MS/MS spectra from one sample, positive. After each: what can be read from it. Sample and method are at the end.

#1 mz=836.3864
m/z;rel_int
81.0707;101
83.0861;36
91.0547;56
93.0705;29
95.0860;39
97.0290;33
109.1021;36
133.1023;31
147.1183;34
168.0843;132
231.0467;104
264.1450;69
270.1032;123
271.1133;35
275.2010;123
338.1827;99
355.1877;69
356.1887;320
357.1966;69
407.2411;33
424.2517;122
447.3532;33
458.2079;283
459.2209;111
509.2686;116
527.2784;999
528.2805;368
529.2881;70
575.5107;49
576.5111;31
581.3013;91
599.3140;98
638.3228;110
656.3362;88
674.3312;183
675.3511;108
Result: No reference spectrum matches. No formula scored well. Neutral losses: C6H10O5 to 674.3312. Fragments with one fitting formula: 91.0547 C7H7+, 81.0707 C6H9+. Retention 3.4 min.

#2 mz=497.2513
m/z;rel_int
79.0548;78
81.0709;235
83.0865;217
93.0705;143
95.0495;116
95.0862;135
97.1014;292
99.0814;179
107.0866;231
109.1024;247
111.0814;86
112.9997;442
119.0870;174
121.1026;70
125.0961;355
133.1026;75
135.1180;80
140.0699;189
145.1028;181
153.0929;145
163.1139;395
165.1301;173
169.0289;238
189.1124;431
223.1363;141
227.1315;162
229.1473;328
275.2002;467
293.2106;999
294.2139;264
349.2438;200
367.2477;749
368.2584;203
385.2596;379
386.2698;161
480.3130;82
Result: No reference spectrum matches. No formula scored well. Fragments with one fitting formula: 125.0961 C8H13O+, 97.1014 C7H13+, 95.0862 C7H11+, 95.0495 C6H7O+, 93.0705 C7H9+, 79.0548 C6H7+. Retention 3.4 min.

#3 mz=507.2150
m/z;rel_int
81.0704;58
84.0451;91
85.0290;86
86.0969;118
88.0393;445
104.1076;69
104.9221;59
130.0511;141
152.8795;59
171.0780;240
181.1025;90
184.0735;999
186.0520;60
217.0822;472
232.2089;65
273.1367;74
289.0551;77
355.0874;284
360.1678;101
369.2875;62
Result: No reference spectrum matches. No formula scored well. Fragments with one fitting formula: 104.1076 C5H14NO+, 88.0393 C3H6NO2+, 86.0969 C5H12N+, 85.0290 C4H5O2+, 84.0451 C4H6NO+, 81.0704 C6H9+. Retention 3.5 min.

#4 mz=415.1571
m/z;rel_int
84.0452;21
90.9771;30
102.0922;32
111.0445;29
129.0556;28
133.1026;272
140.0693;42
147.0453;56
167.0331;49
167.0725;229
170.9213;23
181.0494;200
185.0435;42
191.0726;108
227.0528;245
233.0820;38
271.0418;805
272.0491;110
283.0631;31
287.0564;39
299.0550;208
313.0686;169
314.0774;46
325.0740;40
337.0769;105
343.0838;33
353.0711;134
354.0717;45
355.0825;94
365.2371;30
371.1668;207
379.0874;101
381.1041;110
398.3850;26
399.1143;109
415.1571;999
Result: Ion C17H28NaO10+, likely [M+Na]+ of C17H28O10; structure open. This scan alone may not settle the call. Retention 3.4 min.
Chance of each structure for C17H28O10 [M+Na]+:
- CCCCCCCC(=O)OC1OC(COC(=O)CC(=O)O)C(O)C(O)C1O (in silico) 0.15
- none of these 0.85
Peak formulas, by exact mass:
- 167.0331: C8H7O4+
- 181.0494: C9H9O4+
- 185.0435: C8H9O5+
- 227.0528: C8H12NaO6+
- 271.0418: C9H12NaO8+
- 371.1668: C16H28NaO8+ (loss of CO2)
- 415.1571: C17H28NaO10+ (precursor)

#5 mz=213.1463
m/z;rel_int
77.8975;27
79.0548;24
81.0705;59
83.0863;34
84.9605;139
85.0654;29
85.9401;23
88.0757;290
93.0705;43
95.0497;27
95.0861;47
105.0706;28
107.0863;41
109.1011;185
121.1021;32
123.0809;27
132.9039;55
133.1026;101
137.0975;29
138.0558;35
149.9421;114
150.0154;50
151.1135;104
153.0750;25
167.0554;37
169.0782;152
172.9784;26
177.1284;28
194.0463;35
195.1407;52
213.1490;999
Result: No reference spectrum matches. No formula scored well. Retention 3.4 min.

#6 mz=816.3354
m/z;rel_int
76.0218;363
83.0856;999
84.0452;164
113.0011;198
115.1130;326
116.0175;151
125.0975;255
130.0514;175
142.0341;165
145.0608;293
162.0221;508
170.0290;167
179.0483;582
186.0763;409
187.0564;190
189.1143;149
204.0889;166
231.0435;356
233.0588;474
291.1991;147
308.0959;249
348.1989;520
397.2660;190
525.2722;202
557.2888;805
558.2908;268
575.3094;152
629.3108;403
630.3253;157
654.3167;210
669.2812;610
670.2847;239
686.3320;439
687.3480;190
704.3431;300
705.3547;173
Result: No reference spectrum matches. No formula scored well. Fragments with one fitting formula: 145.0608 C5H9N2O3+, 84.0452 C4H6NO+, 83.0856 C6H11+. Retention 3.5 min.

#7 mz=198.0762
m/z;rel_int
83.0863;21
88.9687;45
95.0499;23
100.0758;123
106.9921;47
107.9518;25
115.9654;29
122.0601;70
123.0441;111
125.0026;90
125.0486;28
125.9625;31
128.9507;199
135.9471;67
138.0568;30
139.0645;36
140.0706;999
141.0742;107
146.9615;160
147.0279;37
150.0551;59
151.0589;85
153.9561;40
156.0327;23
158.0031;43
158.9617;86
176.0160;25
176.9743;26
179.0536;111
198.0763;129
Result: Ion formula probably C9H12NO4+. The call may need more than this one scan. Retention 3.5 min.
Chance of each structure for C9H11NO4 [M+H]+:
- 2-hydroxy-N-(2-hydroxy-4-methoxyphenyl)acetamide, COc1ccc(NC(=O)CO)c(O)c1 0.12
- none of these 0.88
Peak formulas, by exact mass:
- 100.0758: C5H10NO+ (loss of C4H2O3)
- 122.0601: C7H8NO+ (loss of C2H4O3)
- 123.0441: C7H7O2+ (loss of C2H5NO2)
- 140.0706: C7H10NO2+ (loss of C2H2O2)
- 150.0551: C8H8NO2+ (loss of CH4O2)
- 198.0763: C9H12NO4+ (precursor)

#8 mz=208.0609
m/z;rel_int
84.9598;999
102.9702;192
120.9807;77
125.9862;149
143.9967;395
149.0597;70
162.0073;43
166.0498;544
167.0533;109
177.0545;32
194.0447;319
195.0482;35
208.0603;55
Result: Probably not a sample metabolite as such: calcium adduct ion, CaC4H14N3O4+. Retention 3.5 min.

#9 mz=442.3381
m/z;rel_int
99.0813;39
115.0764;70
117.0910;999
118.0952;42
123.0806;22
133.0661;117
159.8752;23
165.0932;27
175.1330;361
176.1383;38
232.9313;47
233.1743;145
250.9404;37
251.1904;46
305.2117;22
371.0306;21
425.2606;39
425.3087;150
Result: [M+NH4]+ of C21H44O8; a weak lead is PPG (7), CC(O)COC(C)COC(C)COC(C)COC(C)COC(C)COC(C)CO or something close to it. This ion alone may not settle the call. Retention 3.5 min.
Peak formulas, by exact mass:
- 117.0910: C6H13O2+
- 175.1330: C9H19O3+
- 233.1743: C12H25O4+
- 425.3087: C21H45O8+ (loss of NH3)

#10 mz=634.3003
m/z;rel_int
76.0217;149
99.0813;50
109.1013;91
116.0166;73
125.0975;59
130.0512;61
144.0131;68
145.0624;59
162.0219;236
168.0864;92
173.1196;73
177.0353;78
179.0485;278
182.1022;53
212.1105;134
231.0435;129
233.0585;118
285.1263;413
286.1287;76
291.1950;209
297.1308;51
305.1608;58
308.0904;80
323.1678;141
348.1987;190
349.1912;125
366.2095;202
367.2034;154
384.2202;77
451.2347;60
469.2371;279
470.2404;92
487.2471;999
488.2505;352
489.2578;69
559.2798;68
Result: Ion C28H48N3O11S+, likely [M+H]+ of C28H47N3O11S; structure open. Retention 3.4 min.
Chance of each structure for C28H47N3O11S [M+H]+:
- CCCCCC(O)C=CC1C(SCC(NC(=O)CCC(N)C(=O)O)C(=O)NCC(=O)O)CC(O)C1CC(O)CCC(=O)O (in silico) 0.15
- none of these 0.85
Peak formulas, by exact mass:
- 76.0217: C2H6NS+
- 99.0813: C6H11O+
- 109.1013: C8H13+
- 116.0166: C4H6NOS+
- 144.0131: CH6NO7+
- 162.0219: C5H8NO3S+
- 168.0864: C5H14NO5+
- 182.1022: C6H16NO5+
- 212.1105: C11H18NOS+
- 291.1950: C18H27O3+
- 305.1608: C14H25O7+
- 323.1678: C18H27O3S+
- 348.1987: C20H30NO2S+
- 366.2095: C20H32NO3S+
- 367.2034: C19H31N2O3S+
- 384.2202: C20H34NO4S+
- 487.2471: C23H39N2O7S+
- 489.2578: C26H37N2O7+

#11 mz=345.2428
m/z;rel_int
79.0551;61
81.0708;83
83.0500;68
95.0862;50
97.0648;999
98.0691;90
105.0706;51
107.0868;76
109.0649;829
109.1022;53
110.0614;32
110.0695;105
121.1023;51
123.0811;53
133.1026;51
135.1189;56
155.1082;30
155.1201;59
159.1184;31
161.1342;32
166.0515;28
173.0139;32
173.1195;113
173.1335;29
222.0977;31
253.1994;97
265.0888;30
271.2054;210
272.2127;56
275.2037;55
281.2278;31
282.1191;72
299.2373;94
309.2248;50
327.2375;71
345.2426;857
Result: Tentatively 3-oxo-23,24-bisnor-4-cholenoate, CC(C(=O)O)C1CCC2C3CCC4=CC(=O)CCC4(C)C3CCC12C (C22H32O3, [M+H]+). Retention 3.5 min.
Chance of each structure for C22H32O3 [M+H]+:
- 3-oxo-23,24-bisnor-4-cholenoate, CC(C(=O)O)C1CCC2C3CCC4=CC(=O)CCC4(C)C3CCC12C 0.55
- CC(O)(C=O)C1CCC2C3CCC4=CC(=O)CCC4(C)C3CCC21C 0.06
- Testosterone propionate, CCC(=O)OC1CCC2C3CC=C4CC(=O)CCC4(C)C3CCC12C 0.04
- none of these 0.35
Peak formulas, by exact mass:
- 79.0551: C6H7+
- 81.0708: C6H9+
- 83.0500: C5H7O+
- 95.0862: C7H11+
- 97.0648: C6H9O+
- 105.0706: C8H9+
- 109.0649: C7H9O+
- 123.0811: C8H11O+
- 271.2054: C19H27O+ (loss of C3H6O2)
- 299.2373: C21H31O+ (loss of CH2O2)
- 345.2426: C22H33O3+ (precursor)

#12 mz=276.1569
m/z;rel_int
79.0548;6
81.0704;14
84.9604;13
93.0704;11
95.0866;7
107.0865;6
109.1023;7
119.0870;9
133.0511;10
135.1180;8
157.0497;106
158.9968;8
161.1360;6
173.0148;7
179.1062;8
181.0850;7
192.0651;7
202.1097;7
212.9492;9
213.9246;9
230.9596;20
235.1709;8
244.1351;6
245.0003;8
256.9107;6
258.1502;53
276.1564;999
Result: Ion C14H23NNaO3+, likely [M+Na]+ of C14H23NO3; structure open. This ion alone may not settle the call. Retention 3.4 min.
Peak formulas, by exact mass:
- 79.0548: C6H7+
- 81.0704: C6H9+
- 93.0704: C7H9+
- 107.0865: C8H11+
- 179.1062: C11H15O2+ (loss of C3H8NNaO)
- 181.0850: C10H13O3+ (loss of C4H10NNa)
- 276.1564: C14H23NNaO3+ (precursor)

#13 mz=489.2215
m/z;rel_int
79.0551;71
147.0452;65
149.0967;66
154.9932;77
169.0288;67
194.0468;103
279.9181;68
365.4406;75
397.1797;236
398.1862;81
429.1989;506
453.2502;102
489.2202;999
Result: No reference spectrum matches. No formula scored well. Neutral losses: C2H4O2 to 429.1989. Fragments with one fitting formula: 149.0967 C10H13O+. Retention 3.6 min.

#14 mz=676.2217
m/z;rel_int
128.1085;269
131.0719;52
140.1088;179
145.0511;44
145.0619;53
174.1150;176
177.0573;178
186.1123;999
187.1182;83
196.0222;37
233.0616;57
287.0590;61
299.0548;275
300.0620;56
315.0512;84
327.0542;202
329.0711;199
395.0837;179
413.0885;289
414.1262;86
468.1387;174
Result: Ion formula probably C32H38NO15+. Retention 3.5 min.
Peak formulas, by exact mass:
- 177.0573: C13H7N+•
- 186.1123: C9H16NO3+
- 299.0548: C16H11O6+
- 315.0512: C16H11O7+
- 327.0542: C10H15O12+
- 329.0711: C10H17O12+
- 395.0837: C14H19O13+
- 413.0885: C21H17O9+
- 414.1262: C14H24NO13+

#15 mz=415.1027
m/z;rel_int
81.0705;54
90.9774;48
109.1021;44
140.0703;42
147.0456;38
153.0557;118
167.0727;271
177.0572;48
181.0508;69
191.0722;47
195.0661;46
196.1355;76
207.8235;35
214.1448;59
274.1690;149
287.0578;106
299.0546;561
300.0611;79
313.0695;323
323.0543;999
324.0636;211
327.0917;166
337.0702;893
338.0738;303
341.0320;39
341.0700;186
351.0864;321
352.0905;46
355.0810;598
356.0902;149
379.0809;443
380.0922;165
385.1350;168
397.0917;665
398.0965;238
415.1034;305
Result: Ion C21H19O9+, likely [M+H]+ of C21H18O9; structure open. Retention 3.5 min.
Peak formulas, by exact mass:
- 81.0705: C6H9+
- 195.0661: C10H11O4+
- 299.0546: C16H11O6+
- 313.0695: C17H13O6+
- 323.0543: C18H11O6+ (loss of C3H8O3)
- 324.0636: C18H12O6+•
- 337.0702: C19H13O6+ (loss of C2H6O3)
- 351.0864: C20H15O6+ (loss of CH2O2 + H2O)
- 355.0810: C19H15O7+ (loss of C2H4O2)
- 356.0902: C19H16O7+•
- 379.0809: C21H15O7+ (loss of 2 H2O)
- 397.0917: C21H17O8+ (loss of H2O)
- 415.1034: C21H19O9+ (precursor)

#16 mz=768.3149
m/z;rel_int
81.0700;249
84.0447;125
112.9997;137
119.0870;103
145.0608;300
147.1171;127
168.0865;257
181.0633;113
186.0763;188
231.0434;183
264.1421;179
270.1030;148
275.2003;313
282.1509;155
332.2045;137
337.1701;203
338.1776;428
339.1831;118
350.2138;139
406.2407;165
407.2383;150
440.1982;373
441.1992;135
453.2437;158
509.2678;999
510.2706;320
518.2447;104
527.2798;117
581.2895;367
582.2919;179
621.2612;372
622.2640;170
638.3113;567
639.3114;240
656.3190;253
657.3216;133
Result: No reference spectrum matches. No formula scored well. Fragments with one fitting formula: 147.1171 C11H15+, 145.0608 C5H9N2O3+, 84.0447 C4H6NO+, 81.0700 C6H9+. Retention 3.6 min.

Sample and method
Species: Zea mays
Mass spectrometer: Q-Exactive
Preparation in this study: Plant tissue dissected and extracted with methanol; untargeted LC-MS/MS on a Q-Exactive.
Extract: methanol
Material: corn plant tissue
Treatment: untreated control
Study: Corn-Bacillus Interaction V
